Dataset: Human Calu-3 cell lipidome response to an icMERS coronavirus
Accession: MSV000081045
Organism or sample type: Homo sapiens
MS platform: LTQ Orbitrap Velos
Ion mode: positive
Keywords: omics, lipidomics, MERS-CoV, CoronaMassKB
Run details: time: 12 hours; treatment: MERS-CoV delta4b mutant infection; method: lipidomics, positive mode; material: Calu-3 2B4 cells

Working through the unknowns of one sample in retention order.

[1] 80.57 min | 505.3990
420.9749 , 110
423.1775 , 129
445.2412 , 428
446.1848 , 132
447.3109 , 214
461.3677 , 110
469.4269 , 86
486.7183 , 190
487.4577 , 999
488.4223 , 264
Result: Tentative composition C30H53N2O4+. A better scan would help confirm this. Much of the strong signal is not assigned to this ion.

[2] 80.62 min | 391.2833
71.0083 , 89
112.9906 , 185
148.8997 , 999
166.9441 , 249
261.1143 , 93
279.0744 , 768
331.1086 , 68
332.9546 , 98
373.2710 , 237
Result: Tentative composition C24H39O4+. Much of the strong signal is not assigned to this ion.

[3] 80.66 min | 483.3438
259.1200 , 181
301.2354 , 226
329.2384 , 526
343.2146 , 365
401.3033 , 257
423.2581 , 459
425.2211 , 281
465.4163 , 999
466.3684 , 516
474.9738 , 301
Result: Tentative composition C29H48NaO4+. Another ion of the same compound would help confirm this.

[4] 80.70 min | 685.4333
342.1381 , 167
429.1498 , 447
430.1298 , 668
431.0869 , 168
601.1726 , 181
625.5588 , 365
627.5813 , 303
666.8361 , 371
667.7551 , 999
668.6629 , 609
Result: The ion is C42H63NaO4P+. Another ion of the same compound would help confirm this.

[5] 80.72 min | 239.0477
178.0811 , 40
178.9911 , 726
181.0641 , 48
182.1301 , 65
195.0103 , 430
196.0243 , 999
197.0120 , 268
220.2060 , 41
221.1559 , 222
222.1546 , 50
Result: Reads as inorganic or metal-containing ion. A better scan would help confirm this.

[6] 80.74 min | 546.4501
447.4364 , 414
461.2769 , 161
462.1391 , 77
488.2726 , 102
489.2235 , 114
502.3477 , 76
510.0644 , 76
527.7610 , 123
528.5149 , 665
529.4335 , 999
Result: Tentative composition C34H60NO4+. Much of the strong signal is not assigned to this ion.

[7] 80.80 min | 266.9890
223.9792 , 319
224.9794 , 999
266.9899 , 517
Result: Reads as inorganic or metal-containing ion.

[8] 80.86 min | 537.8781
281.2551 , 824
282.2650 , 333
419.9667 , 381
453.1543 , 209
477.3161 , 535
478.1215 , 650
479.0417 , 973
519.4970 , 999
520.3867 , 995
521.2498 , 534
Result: Reads as inorganic or metal-containing ion. A better scan would help confirm this.

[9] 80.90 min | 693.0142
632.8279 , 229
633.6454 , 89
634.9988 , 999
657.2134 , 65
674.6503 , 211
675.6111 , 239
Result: Reads as inorganic or metal-containing ion. A better scan would help confirm this.

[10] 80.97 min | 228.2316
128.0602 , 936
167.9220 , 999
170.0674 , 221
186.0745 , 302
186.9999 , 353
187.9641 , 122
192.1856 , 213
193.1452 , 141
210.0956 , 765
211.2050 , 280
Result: Tentative composition C14H30NO+. Much of the strong signal is not assigned to this ion.

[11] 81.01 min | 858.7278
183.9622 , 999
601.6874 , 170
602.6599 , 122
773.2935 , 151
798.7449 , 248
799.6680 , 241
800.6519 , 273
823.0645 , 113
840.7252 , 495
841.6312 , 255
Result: Tentative composition C50H101NO7P+. Another ion of the same compound would help confirm this.

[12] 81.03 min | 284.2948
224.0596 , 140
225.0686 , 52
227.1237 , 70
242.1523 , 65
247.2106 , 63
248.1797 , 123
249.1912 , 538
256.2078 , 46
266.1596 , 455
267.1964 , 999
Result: Tentative composition C18H38NO+. A better scan would help confirm this. Much of the strong signal is not assigned to this ion.

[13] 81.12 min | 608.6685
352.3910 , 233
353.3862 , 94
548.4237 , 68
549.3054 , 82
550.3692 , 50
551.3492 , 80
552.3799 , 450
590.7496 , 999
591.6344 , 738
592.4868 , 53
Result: Reads as inorganic or metal-containing ion.

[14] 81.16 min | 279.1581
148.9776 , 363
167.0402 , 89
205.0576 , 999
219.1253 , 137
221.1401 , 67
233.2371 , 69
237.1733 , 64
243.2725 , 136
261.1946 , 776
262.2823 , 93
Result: The ion is C16H23O4+. A better scan would help confirm this. Much of the strong signal is not assigned to this ion.

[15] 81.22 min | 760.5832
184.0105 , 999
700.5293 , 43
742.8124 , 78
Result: Tentative composition C42H83NO8P+. A better scan would help confirm this.

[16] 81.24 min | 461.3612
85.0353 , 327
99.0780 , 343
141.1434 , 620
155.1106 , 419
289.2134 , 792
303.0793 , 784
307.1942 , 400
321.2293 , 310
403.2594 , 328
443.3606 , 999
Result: Tentative composition C29H49O4+. A better scan would help confirm this. Much of the strong signal is not assigned to this ion.

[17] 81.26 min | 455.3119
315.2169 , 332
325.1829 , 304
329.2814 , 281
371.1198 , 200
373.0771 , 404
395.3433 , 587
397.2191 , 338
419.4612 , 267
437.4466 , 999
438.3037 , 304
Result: Tentative composition C27H44NaO4+. Another ion of the same compound would help confirm this.

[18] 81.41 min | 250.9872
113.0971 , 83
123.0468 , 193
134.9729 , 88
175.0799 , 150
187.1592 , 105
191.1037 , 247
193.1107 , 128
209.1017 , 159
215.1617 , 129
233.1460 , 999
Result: Reads as inorganic or metal-containing ion. A better scan would help confirm this.

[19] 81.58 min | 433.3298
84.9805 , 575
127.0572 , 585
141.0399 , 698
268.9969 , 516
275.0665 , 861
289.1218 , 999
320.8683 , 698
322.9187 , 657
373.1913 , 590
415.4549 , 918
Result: Tentative composition C27H45O4+. Much of the strong signal is not assigned to this ion.

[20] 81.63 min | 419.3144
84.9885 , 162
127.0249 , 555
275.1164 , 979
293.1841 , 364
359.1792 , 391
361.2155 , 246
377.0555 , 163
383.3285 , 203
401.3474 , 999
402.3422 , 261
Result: Tentative composition C26H43O4+. Much of the strong signal is not assigned to this ion.

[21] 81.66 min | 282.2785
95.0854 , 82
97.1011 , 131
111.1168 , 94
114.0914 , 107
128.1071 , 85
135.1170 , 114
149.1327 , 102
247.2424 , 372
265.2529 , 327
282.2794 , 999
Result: Tentatively the lipid FA 18:1 amide (C18H35NO, [M+H]+).
Peak assignments: 95.0854 C7H11+ | 97.1011 C7H13+ | 111.1168 C8H15+ | 114.0914 C6H12NO+ | 128.1071 C7H14NO+ | 135.1170 C10H15+ | 149.1327 C11H17+ | 247.2424 C18H31+ (H2O + NH3 lost) | 265.2529 C18H33O+ (NH3 lost) | 282.2794 precursor

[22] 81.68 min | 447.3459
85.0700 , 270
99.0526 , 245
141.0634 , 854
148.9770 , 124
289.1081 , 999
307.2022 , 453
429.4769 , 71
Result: Tentative composition C28H47O4+. A better scan would help confirm this. Much of the strong signal is not assigned to this ion.

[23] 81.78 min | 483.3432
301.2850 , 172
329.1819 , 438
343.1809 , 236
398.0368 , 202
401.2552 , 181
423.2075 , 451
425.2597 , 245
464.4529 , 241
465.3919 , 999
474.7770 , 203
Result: Tentative composition C29H48NaO4+. Another ion of the same compound would help confirm this.

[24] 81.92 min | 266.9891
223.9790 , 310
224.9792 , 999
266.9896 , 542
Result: Reads as inorganic or metal-containing ion.

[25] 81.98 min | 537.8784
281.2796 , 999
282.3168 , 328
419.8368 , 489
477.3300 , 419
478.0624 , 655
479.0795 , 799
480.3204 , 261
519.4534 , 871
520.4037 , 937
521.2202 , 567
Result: Reads as inorganic or metal-containing ion. A better scan would help confirm this.

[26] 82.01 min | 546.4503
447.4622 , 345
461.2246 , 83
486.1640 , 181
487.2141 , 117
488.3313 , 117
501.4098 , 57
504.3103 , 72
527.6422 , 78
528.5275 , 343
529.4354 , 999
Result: Tentative composition C34H60NO4+. A better scan would help confirm this. Much of the strong signal is not assigned to this ion.

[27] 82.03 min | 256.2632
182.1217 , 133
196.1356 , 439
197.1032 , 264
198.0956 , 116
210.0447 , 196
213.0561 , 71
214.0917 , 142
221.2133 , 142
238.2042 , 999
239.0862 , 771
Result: Tentative composition C16H34NO+. A better scan would help confirm this. Much of the strong signal is not assigned to this ion.

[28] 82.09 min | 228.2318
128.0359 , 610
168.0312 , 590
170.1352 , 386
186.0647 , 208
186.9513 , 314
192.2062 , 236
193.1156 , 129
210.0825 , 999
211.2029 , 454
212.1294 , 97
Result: Tentative composition C14H30NO+. Much of the strong signal is not assigned to this ion.

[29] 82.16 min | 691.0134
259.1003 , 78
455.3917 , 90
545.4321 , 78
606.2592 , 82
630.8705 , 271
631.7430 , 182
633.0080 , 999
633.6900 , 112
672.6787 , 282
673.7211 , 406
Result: Reads as inorganic or metal-containing ion. A better scan would help confirm this.

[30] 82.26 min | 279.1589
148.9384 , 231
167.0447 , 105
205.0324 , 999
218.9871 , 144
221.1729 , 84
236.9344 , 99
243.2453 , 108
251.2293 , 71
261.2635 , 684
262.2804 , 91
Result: Tentative composition C16H23O4+. A better scan would help confirm this. Much of the strong signal is not assigned to this ion.

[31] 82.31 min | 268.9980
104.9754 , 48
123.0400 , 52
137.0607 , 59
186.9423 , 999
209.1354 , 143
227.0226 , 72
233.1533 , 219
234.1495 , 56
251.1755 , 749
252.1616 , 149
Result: Probably not a sample metabolite as such: salt cluster ion, C6H9O6Na4+. A better scan would help confirm this.

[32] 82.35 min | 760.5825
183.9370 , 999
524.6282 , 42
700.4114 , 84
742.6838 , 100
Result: Tentative composition C42H83NO8P+. Much of the strong signal is not assigned to this ion.

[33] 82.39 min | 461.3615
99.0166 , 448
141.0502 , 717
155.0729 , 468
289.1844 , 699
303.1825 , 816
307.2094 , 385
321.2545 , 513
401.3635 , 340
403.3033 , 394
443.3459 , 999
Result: Tentative composition C29H49O4+. A better scan would help confirm this. Much of the strong signal is not assigned to this ion.

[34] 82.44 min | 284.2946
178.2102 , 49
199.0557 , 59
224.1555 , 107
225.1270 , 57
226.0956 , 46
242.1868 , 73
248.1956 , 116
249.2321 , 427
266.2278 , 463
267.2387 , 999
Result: Tentative composition C18H38NO+. Much of the strong signal is not assigned to this ion.
